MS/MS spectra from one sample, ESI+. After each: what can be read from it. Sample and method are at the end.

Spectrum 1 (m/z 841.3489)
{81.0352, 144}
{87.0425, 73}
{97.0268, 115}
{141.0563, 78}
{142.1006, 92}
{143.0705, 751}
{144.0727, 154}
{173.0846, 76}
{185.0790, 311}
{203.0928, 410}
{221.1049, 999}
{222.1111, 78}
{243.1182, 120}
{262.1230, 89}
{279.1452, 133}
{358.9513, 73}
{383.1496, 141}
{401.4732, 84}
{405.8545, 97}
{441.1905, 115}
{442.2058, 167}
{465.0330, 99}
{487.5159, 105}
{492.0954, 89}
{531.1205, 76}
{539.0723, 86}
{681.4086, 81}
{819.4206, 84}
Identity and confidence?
Low-mass fragments fit 143.0705 C7H11O3+. Retention time: 50 s.

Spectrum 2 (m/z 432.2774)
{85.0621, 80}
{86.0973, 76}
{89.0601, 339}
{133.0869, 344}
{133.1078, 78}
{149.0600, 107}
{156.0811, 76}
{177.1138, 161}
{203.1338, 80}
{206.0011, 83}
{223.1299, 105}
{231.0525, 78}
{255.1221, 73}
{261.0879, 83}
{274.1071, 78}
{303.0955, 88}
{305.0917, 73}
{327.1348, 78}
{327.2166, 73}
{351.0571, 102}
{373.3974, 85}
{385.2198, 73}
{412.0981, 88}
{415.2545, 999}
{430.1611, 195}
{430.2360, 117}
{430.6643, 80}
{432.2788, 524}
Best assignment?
Low-mass fragments fit 156.0811 C11H10N+, 89.0601 C4H9O2+. Commonly read as 89.0601 (polyethylene glycol unit), though other structures fit. Retention time: 147 s.

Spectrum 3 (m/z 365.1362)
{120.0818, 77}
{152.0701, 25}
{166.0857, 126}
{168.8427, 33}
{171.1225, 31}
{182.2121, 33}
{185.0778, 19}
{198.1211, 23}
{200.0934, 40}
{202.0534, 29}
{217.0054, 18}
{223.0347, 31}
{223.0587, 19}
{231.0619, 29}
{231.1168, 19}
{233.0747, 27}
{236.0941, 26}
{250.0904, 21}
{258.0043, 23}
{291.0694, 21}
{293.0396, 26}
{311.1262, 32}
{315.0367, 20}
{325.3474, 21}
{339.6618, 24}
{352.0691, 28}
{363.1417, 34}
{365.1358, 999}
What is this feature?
Precursor loses C5H7NO3 to 236.0941. Low-mass fragments fit 152.0701 C8H10NO2+. Retention time: 31 s.

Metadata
Species: Homo sapiens
Acquired on: maXis
Study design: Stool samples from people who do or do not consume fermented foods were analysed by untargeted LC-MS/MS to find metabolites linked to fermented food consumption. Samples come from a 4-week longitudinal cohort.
Sample metadata: material: feces
Data set: Danone fermentation study
Keywords: fecal, fermentation, fermented foods
